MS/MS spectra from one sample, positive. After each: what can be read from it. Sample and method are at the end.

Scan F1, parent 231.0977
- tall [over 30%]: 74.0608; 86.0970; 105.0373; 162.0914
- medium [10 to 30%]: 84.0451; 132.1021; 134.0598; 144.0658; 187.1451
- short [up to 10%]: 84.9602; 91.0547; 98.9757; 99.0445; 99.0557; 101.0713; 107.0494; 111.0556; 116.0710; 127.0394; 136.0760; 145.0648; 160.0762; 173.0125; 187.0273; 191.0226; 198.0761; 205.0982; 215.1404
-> [M+H-H2O]+ of C9H16N2O6; a weak lead is Glu-Thr, CC(O)C(NC(=O)C(N)CCC(=O)O)C(=O)O or something close to it. A better scan would help confirm this. It comes off at 3.3 min.
Candidates, with the chance of each: CC(O)C(NC(=O)C1CCC(=O)N1)C(=O)O as [M+H]+: 20%; Glu-Thr, CC(O)C(NC(=O)C(N)CCC(=O)O)C(=O)O as [M+H-H2O]+: 16%; gamma-glutamylthreonine, CC(O)C(NC(=O)CCC(N)C(=O)O)C(=O)O as [M+H-H2O]+: 3%; not listed: 61%
Assigned peaks: 74.0608 = C3H8NO+; 84.0451 = C4H6NO+; 86.0970 = C5H12N+; 91.0547 = C7H7+; 99.0445 = C5H7O2+; 99.0557 = C4H7N2O+; 101.0713 = C4H9N2O+; 107.0494 = C7H7O+; 111.0556 = C5H7N2O+; 116.0710 = C5H10NO2+; 127.0394 = C6H7O3+; 132.1021 = C6H14NO2+ (loss of C3HNO3); 134.0598 = C8H8NO+ (loss of CH7NO4); 136.0760 = C8H10NO+ (loss of CH5NO4); 144.0658 = C6H10NO3+ (loss of C3H5NO2)

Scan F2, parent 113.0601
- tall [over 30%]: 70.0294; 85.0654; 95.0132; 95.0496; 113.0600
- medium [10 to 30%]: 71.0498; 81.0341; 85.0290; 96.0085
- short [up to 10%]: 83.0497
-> Ion C6H9O2+, likely [M+H]+ of C6H8O2; structure open. It comes off at 3.5 min.
Assigned peaks: 71.0498 = C4H7O+ (loss of C2H2O); 81.0341 = C5H5O+ (loss of CH4O); 85.0290 = C4H5O2+ (loss of C2H4); 85.0654 = C5H9O+ (loss of CO); 95.0496 = C6H7O+ (loss of H2O); 113.0600 = C6H9O2+ precursor

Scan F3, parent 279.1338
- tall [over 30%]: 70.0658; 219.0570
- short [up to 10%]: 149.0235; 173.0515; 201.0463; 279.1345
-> [M+H]+ of C14H18N2O4; a weak lead is prolyltyrosine, O=C(O)C(Cc1ccc(O)cc1)NC(=O)C1CCCN1 or something close to it. It comes off at 3.4 min.
Candidates for C14H18N2O4 [M+H]+, with the chance of each: prolyltyrosine, O=C(O)C(Cc1ccc(O)cc1)NC(=O)C1CCCN1: 40%; O=CN(C1CCCN1)C(Cc1ccc(O)cc1)C(=O)O: 3%; not listed: 57%
Assigned peaks: 70.0658 = C4H8N+; 279.1345 = C14H19N2O4+ precursor

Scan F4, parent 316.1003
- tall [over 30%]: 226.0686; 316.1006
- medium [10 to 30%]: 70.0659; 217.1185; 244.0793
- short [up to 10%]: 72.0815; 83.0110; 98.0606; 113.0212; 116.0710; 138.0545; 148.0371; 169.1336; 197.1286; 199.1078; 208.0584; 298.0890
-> Likely N-Acetylmuramic Acid, CC(=O)NC1C(O)OC(CO)C(O)C1OC(C)C(=O)O or a close isomer (C11H19NO8, [M+Na]+). Class: Organooxygen compounds. It comes off at 3.3 min.
Candidates for C11H19NO8 [M+Na]+, with the chance of each: N-Acetylmuramic Acid, CC(=O)NC1C(O)OC(CO)C(O)C1OC(C)C(=O)O: 62%; CC(=O)NC1C(O)OC(CO)C(O)C1OC(=O)C(C)O: 4%; 2-Acetamido-4-O-(1-carboxyethyl)-2-deoxyglucose, CC(=O)NC1C(O)OC(CO)C(OC(C)C(=O)O)C1O: 4%; not listed: 30%
Assigned peaks: 70.0659 = C4H8N+; 72.0815 = C4H10N+; 83.0110 = C2H4NaO2+; 113.0212 = C3H6NaO3+; 116.0710 = C5H10NO2+; 148.0371 = C6H7NNaO2+; 208.0584 = C8H11NNaO4+; 226.0686 = C8H13NNaO5+ (loss of C3H6O3); 244.0793 = C8H15NNaO6+ (loss of C3H4O2); 316.1006 = C11H19NNaO8+ precursor

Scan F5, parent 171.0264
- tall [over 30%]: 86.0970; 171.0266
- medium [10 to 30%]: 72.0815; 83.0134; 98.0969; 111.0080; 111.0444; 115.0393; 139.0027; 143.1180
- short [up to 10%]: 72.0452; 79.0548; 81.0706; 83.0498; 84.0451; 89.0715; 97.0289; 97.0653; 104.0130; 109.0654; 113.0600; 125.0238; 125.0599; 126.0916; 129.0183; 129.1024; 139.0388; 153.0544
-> Small ions: 129.0183 C5H5O4+, 115.0393 C5H7O3+. No formula scored well. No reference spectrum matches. It comes off at 3.4 min.

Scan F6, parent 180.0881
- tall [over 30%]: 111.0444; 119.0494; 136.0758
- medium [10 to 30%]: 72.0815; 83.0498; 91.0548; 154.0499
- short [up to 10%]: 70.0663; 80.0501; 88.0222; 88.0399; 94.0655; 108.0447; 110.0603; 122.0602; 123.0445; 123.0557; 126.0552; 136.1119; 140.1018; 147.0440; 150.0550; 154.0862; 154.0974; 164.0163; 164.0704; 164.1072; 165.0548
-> Small ions: 150.0550 C8H8NO2+, 136.0758 C8H10NO+, 123.0445 C7H7O2+, 122.0602 C7H8NO+, 111.0444 C6H7O2+. No formula scored well. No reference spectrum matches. It comes off at 3.3 min.

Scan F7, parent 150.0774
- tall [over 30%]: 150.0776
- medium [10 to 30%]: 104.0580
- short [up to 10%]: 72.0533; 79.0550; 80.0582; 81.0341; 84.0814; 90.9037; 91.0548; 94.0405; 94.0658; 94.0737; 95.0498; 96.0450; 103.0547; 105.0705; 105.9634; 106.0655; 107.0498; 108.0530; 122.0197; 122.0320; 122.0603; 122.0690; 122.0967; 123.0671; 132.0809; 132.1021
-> Ion formula probably C6H8N5+. A better scan would help confirm this. It comes off at 3.6 min.

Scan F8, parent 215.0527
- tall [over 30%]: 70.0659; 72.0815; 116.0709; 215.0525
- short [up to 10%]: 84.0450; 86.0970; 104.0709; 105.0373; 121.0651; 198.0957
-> Small ions: 84.0450 C4H6NO+. No formula scored well. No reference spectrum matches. It comes off at 3.3 min.

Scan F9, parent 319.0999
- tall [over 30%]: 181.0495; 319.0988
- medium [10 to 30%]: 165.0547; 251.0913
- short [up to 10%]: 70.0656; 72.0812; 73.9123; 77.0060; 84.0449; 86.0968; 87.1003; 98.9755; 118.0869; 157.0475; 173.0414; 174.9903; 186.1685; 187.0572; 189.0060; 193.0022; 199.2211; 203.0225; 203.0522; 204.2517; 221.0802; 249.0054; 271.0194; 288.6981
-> Mass differences fit C5H8O4 to 187.0572, C6H10O4 to 173.0414. Small ions: 118.0869 C5H12NO2+, 86.0968 C5H12N+, 84.0449 C4H6NO+, 72.0812 C4H10N+. No formula scored well. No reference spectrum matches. It comes off at 3.3 min.

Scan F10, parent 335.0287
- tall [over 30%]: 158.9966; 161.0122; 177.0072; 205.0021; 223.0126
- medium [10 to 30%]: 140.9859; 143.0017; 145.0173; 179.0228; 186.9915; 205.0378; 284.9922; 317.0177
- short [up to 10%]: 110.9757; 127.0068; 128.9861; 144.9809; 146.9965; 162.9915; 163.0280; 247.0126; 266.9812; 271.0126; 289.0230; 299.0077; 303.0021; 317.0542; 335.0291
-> Likely metal adduct ion. It comes off at 3.5 min.

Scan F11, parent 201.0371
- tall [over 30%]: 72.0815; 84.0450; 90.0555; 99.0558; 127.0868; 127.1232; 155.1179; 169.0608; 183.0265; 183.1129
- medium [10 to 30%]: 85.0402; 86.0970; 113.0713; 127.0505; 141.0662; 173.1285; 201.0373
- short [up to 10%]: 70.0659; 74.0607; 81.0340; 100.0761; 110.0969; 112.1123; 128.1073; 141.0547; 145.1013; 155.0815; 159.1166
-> Mass differences fit H2O to 183.0265. Small ions: 127.0505 C5H7N2O2+, 85.0402 C3H5N2O+. No formula scored well. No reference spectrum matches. It comes off at 3.6 min.

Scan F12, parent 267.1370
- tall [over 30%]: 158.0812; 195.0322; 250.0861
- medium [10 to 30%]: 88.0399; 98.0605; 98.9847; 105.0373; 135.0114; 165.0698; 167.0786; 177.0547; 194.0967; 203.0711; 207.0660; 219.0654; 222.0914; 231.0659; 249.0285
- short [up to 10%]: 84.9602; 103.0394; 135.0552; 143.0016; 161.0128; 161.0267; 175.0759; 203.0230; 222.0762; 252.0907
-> Small ions: 103.0394 C4H7O3+, 88.0399 C3H6NO2+. No formula scored well. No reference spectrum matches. It comes off at 3.3 min.

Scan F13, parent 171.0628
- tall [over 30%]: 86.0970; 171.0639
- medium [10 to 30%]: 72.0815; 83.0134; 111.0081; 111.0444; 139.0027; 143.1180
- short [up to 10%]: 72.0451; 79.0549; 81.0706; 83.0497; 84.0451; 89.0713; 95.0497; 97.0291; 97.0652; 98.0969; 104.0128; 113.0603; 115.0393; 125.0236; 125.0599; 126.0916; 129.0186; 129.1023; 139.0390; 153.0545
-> Small ions: 115.0393 C5H7O3+, 111.0081 C5H3O3+. No formula scored well. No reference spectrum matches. It comes off at 3.4 min.

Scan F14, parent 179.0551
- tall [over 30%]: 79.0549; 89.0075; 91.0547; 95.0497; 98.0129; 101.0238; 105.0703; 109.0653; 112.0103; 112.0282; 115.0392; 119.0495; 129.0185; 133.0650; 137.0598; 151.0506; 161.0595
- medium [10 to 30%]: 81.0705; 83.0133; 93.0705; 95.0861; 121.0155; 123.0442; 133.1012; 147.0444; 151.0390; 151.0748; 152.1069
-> Mass differences fit CH2O2 + H2O to 115.0392. Small ions: 115.0392 C5H7O3+, 109.0653 C7H9O+, 101.0238 C4H5O3+, 93.0705 C7H9+, 81.0705 C6H9+. No formula scored well. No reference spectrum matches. It comes off at 3.5 min.

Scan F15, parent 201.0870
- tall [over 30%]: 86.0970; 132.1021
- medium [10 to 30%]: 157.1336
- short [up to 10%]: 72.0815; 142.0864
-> Ion formula C8H13N2O4+; adduct and structure open. A better scan would help confirm this. It comes off at 3.3 min.
Candidates, with the chance of each: 2-[[(2S)-5-oxopyrrolidine-2-carbonyl]amino]propanoic acid, CC(NC(=O)C1CCC(=O)N1)C(=O)O as [M+H]+: 35%; r-glutamyl alanine, CC(NC(=O)C(N)CCC(=O)O)C(=O)O as [M+H-H2O]+: 9%; not listed: 56%
Assigned peaks: 72.0815 = C4H10N+; 86.0970 = C5H12N+; 142.0864 = C7H12NO2+ (loss of CHNO2)

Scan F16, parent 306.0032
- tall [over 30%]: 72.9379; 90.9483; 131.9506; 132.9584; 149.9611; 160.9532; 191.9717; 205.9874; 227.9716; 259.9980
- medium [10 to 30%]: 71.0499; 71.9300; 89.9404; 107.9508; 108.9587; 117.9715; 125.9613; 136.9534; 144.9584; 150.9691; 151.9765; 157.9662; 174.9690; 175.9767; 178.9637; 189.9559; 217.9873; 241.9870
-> Likely inorganic or metal-containing ion. It comes off at 3.5 min.

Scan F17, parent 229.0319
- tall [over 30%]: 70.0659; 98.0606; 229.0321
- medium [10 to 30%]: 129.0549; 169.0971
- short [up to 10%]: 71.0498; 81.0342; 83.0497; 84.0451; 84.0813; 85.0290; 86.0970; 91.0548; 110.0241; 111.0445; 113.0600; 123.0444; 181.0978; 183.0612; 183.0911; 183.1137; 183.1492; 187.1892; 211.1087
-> Small ions: 129.0549 C6H9O3+. No formula scored well. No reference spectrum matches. It comes off at 3.4 min.

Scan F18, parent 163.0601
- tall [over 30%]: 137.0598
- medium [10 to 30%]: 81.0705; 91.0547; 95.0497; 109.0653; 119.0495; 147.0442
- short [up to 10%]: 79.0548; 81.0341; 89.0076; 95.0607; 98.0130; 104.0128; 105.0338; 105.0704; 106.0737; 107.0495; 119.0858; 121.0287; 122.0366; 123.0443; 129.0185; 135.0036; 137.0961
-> Ion formula C6H11O5+; adduct and structure open. A better scan would help confirm this. Some main peaks are unassigned, so the spectrum may be mixed. It comes off at 3.5 min.

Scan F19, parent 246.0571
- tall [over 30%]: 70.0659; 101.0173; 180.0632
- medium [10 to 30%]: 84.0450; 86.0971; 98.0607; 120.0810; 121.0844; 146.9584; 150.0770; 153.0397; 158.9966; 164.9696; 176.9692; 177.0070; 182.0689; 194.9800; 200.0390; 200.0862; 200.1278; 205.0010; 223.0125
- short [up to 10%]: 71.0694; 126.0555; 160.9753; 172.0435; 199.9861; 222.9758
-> Small ions: 120.0810 C8H10N+, 84.0450 C4H6NO+. No formula scored well. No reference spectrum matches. It comes off at 3.5 min.

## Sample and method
Organism listed for the study: Streptomyces
Mass spectrometer: Q Exactive
Genotype: wild type
Extract: methanol
Study: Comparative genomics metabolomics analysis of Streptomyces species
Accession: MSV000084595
